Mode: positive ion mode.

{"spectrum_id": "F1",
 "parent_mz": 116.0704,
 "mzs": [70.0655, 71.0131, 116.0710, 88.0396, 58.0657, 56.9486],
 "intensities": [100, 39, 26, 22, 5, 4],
 "assignment": ["C4H8N+ (loss of CH2O2)", "C3H3O2+ (loss of C2H7N)", "C5H10NO2+ (precursor)", "C3H6NO2+ (loss of C2H4)", "C3H8N+ (loss of C2H2O2)", ""]}
Call: Tentatively Proline, O=C(O)C1CCCN1 (C5H9NO2, [M+H]+). Class: Carboxylic acids and derivatives. Estimated probability 0.59. Eluted at 29.7 min. CE 53.
Structure candidates for C5H9NO2 [M+H]+, most likely first: Proline, O=C(O)C1CCCN1 (0.59); not listed (0.41)

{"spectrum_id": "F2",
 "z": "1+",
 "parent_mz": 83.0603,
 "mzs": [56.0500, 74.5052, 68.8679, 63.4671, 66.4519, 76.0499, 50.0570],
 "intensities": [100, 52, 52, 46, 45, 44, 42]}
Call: Ion C4H7N2+, likely [M+H]+ of C4H6N2; structure open. Much of the strong signal is not assigned to this ion. Eluted at 29.7 min. CE 53.

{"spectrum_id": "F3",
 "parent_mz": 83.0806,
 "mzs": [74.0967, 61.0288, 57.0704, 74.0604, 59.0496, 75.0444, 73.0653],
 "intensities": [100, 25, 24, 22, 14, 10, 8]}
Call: Not annotated. The spectrum may be mixed. Eluted at 29.6 min. CE 53.

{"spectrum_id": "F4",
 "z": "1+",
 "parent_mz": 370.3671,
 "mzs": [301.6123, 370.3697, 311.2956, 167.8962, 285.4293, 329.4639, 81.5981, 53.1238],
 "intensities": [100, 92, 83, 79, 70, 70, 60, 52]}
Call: Composition C23H48NO2+; not identified further. This scan alone may not settle the call. Much of the strong signal is not assigned to this ion. Eluted at 29.8 min. CE 53.

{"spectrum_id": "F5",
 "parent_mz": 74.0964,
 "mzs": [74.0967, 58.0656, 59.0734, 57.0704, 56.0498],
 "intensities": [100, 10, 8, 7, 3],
 "assignment": ["C4H12N+ (precursor)", "C3H8N+ (loss of CH4)", "", "C4H9+ (loss of NH3)", ""]}
Call: Composition C4H12N+; not identified further. Class: Organonitrogen compounds. Estimated probability 1.00. Eluted at 29.7 min. CE 53.
Structure candidates, most likely first: Tetramethylammonium, C[N+](C)(C)C as [M]+ (0.30); N,N-Dimethylethylamine, CCN(C)C as [M+H]+ (0.09); not listed (0.61)

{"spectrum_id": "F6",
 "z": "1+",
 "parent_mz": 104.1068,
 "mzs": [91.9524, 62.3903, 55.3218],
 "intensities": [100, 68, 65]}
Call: Tentative composition C5H14NO+. This scan alone may not settle the call. Much of the strong signal is not assigned to this ion. Eluted at 29.6 min. CE 53.

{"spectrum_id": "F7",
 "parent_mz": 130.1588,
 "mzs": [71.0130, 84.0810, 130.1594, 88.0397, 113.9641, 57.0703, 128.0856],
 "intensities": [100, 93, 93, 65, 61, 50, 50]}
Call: Tentative composition C8H20N+. Much of the strong signal is not assigned to this ion. The spectrum may be mixed. Eluted at 29.6 min. CE 53.

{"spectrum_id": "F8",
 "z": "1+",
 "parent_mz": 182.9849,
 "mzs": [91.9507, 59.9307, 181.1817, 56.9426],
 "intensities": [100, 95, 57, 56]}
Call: Likely inorganic or metal-containing ion. Estimated probability 0.65. Eluted at 29.8 min. CE 53.

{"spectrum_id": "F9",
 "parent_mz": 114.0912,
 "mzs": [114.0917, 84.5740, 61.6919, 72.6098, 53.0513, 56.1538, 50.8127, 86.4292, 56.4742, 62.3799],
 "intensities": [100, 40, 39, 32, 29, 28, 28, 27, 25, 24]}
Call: Tentative composition C6H12NO+. This scan alone may not settle the call. Much of the strong signal is not assigned to this ion. Eluted at 29.6 min. CE 53.

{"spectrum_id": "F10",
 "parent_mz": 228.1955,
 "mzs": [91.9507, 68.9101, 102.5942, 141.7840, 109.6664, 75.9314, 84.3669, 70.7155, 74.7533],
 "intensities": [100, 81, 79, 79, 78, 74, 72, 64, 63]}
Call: Composition C13H26NO2+; not identified further. Much of the strong signal is not assigned to this ion. Eluted at 29.6 min. CE 53.

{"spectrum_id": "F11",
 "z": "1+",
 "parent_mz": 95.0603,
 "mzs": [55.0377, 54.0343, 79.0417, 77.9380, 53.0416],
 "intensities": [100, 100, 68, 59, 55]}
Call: Tentative composition C5H7N2+. Much of the strong signal is not assigned to this ion. Eluted at 29.7 min. CE 53.

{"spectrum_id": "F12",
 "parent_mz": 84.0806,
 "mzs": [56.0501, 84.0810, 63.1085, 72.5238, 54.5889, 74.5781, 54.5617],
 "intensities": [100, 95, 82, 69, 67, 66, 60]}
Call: Composition C5H10N+; not identified further. This scan alone may not settle the call. The spectrum may be mixed. Eluted at 29.8 min. CE 53.

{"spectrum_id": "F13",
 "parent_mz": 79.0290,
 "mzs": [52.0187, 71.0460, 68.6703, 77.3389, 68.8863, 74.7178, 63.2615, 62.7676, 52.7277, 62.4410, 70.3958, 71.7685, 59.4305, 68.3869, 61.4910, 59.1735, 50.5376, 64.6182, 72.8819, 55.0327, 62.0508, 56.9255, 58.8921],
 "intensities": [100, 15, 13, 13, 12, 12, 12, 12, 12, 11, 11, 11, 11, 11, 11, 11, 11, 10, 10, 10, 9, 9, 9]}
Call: Tentative composition C4H3N2+. Much of the strong signal is not assigned to this ion. Eluted at 29.7 min. CE 53.

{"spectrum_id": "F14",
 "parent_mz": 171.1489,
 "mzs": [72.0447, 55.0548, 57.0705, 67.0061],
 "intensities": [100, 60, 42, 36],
 "assignment": ["C3H6NO+ (loss of C6H13N)", "C4H7+", "C4H9+", ""]}
Call: Tentative composition C9H19N2O+. Estimated probability 0.88. Eluted at 29.8 min. CE 53.
Structure candidates for C9H18N2O [M+H]+, most likely first: 3-Cyclohexyl-1,1-dimethylurea, CN(C)C(=O)NC1CCCCC1 (0.25); not listed (0.75)

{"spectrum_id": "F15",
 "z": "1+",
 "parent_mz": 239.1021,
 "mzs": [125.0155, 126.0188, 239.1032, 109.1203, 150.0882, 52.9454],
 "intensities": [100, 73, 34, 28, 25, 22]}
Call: Tentative composition C11H15N2O4+. This scan alone may not settle the call. Much of the strong signal is not assigned to this ion. Eluted at 29.6 min. CE 53.

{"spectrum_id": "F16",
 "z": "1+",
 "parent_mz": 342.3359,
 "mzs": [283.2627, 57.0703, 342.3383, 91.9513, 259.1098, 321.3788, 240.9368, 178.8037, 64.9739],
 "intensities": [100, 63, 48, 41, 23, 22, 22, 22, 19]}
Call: Composition C21H44NO2+; not identified further. This scan alone may not settle the call. Eluted at 29.7 min. CE 53.

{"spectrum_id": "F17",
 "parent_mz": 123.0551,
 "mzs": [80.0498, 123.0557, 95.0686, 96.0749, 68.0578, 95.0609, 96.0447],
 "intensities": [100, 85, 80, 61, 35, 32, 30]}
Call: Nicotinamide, NC(=O)c1cccnc1; C6H6N2O, [M+H]+. No standard was run. The spectrum may be mixed. Eluted at 29.7 min. CE 53.

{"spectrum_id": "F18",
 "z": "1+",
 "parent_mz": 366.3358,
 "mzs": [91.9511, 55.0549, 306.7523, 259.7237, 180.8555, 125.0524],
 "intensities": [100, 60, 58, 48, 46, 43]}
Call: Composition C23H44NO2+; not identified further. This scan alone may not settle the call. Much of the strong signal is not assigned to this ion. Eluted at 29.8 min. CE 53.

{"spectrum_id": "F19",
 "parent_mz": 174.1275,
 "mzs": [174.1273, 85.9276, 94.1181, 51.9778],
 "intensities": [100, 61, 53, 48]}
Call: Tentative composition C12H16N+. Much of the strong signal is not assigned to this ion. Eluted at 29.7 min. CE 53.

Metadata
Species: Rattus norvegicus
Acquired on: Thermo Q Exactive Orbitrap
Preparation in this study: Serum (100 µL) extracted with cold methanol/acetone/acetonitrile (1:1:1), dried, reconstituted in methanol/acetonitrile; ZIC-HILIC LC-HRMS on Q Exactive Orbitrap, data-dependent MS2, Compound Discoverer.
Health: control (group housed)
Time: 3 weeks treatment
Treatment: fluoxetine
Dose: 15 mg/kg/day
Material: serum
Data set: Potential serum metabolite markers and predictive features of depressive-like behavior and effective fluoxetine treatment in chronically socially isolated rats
